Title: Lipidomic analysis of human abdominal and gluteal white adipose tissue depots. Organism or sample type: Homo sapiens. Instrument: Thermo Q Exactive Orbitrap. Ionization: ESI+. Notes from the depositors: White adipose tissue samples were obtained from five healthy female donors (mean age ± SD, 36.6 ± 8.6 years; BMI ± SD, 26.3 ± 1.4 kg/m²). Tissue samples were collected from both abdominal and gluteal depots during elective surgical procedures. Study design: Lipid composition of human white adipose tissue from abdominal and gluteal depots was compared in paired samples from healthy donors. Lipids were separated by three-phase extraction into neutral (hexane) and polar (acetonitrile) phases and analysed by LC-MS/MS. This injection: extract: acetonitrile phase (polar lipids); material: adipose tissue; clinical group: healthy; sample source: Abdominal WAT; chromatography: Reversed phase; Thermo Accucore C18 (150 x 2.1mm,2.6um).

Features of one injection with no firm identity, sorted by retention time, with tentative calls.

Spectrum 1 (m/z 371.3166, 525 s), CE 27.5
strong (>30%): 129.0550 [C6H9O3+] 147.0655 [C6H11O4+] 101.0603 [C5H9O2+] 268.2639 71.0863 [C5H11+] 111.0446 [C6H7O2+] 57.0708 [C4H9+]
medium (5-30%): 171.1019 [C9H15O3+] 91.0580 96.9647 285.0093 133.1048 89.0604 166.9167 231.1594 [C12H23O4+ (C10H20 lost)] 329.0836 133.0863 81.0706 [C6H9+] 189.1125 [C9H17O4+ (C13H26 lost)] 90.9773 164.9209 95.0862 [C7H11+]
Interpretation: Tentatively Di(2-ethylhexyl) adipate, CCCCC(CC)COC(=O)CCCCC(=O)OCC(CC)CCCC (C22H42O4, [M+H]+). Class: Fatty Acyls. Confidence 0.67.
Structure candidates for C22H42O4 [M+H]+, most likely first: Di(2-ethylhexyl) adipate, CCCCC(CC)COC(=O)CCCCC(=O)OCC(CC)CCCC, p=0.67; Dioctyl adipate, CCCCCCCCOC(=O)CCCCC(=O)OCCCCCCCC, p=0.08; other, p=0.25

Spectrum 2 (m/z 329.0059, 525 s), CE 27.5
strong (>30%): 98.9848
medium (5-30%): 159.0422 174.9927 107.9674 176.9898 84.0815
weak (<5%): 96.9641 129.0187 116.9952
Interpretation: Tentative composition C9H19Cl3O4P+. The selected precursor is its M+2 isotope peak.

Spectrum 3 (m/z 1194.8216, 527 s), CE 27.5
strong (>30%): 563.2290 675.3541 [C40H51O9+] 731.4167 [C44H59O9+] 619.2916 219.1748 [C15H23O+]
medium (5-30%): 787.4794 [C48H67O9+] 843.5419 [C52H75O9+] 415.1761 [C23H27O7+] 899.6051 [C56H83O9+] 729.2919 [C41H45O12+] 711.2814 163.1121 [C11H15O+]
weak (<5%): 205.1228 [C13H17O2+] 471.2385 [C27H35O7+] 767.3438 527.3011 83.0499
Interpretation: Tentative composition C73H112NO12+. Confidence 0.35.

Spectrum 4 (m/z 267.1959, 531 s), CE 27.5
strong (>30%): 98.9848
medium (5-30%): 249.1854 [C16H25O2+ (H2O lost)] 159.0420 95.0862 [C7H11+ (C9H16O3 lost)] 231.1749 [C16H23O+ (2 H2O lost)] 109.1017 [C8H13+ (C8H14O3 lost)] 189.1640 [C14H21+ (C2H6O3 lost)] 133.1015 [C10H13+ (C6H14O3 lost)] 81.0707 [C6H9+ (C10H18O3 lost)] 57.0708 [C4H9+] 163.1486 [C12H19+ (C4H8O3 lost)] 203.1797 [C15H23+ (CH2O2 + H2O lost)] 213.1642 [C16H21+ (3 H2O lost)] 121.1018 [C9H13+ (C7H14O3 lost)] 267.1952 [C16H27O3+ (precursor)] 147.1171 [C11H15+ (C5H12O3 lost)] 107.0860 [C8H11+ (C8H16O3 lost)] 119.0860 [C9H11+ (C7H16O3 lost)] 69.0707 [C5H9+ (C11H18O3 lost)] 67.0550 [C5H7+] 139.1120 [C9H15O+ (C7H12O2 lost)] 165.1277 [C11H17O+ (C5H10O2 lost)]
Interpretation: The ion is C16H27O3+. Confidence 0.96.

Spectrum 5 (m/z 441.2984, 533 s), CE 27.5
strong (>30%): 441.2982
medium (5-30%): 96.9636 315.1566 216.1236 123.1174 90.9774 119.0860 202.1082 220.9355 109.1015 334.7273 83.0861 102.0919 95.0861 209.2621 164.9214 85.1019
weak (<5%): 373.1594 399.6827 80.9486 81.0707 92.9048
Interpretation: The ion is C26H42NaO4+. A better scan would help confirm this.

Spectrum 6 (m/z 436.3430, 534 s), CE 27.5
strong (>30%): 149.0237 [C8H5O3+] 232.9083 164.9208 71.0864 [C5H11+]
medium (5-30%): 167.0343 [C8H7O4+] 209.0812 [C11H13O4+] 57.0708 [C4H9+] 191.0707 [C11H11O3+] 96.9225 96.9646 89.0604
weak (<5%): 300.8952 133.0864
Interpretation: [M+NH4]+ of C26H42O4; a weak lead is Diisononyl phthalate, CC(C)CCCCCCOC(=O)c1ccccc1C(=O)OCCCCCCC(C)C or something close to it. Class: Benzene and substituted derivatives. Confidence 0.68.
Structure candidates for C26H42O4 [M+NH4]+, most likely first: Diisononyl phthalate, CC(C)CCCCCCOC(=O)c1ccccc1C(=O)OCCCCCCC(C)C, p=0.27; 3-O-pentadecyl 1-O-propyl benzene-1,3-dicarboxylate, CCCCCCCCCCCCCCCOC(=O)c1cccc(C(=O)OCCC)c1, p=0.03; Dinonyl phthalate, CCCCCCCCCOC(=O)c1ccccc1C(=O)OCCCCCCCCC, p=0.03; Octyl decyl phthalate, CCCCCCCCCCOC(=O)c1ccccc1C(=O)OCCCCCCCC, p=0.03; other, p=0.64

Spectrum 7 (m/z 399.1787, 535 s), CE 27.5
strong (>30%): 296.2946 65.9842 57.0708 [C4H9+] 71.0863 [C5H11+] 80.9486 96.9644 83.0863 [C6H11+] 199.0737 [C8H16KO3+] 164.9209 101.0966 [C6H13O+]
medium (5-30%): 65.9862 101.0604 [C5H9O2+] 399.1776 [C18H32KO7+ (precursor)] 90.9773 85.1019 [C6H13+] 81.0707 [C6H9+] 69.0707 [C5H9+] 123.1170 [C9H15+] 206.8510 143.0101 [C4H8KO3+] 98.9847 [C2H4KO2+] 111.0449 [C6H7O2+]
Interpretation: The ion is C18H32KO7+. Class: Carboxylic acids and derivatives. Another ion of the same compound would help confirm this. Confidence 0.97.

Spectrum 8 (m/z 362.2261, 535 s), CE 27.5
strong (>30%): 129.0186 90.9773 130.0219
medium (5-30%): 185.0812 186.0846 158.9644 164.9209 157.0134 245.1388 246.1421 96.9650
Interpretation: Likely Tributyl citrate, CCCCOC(=O)CC(O)(CC(=O)OCCCC)C(=O)OCCCC (C18H32O7, [M+H]+). Class: Carboxylic acids and derivatives. The selected precursor is its M+1 isotope peak. Confidence 0.77.
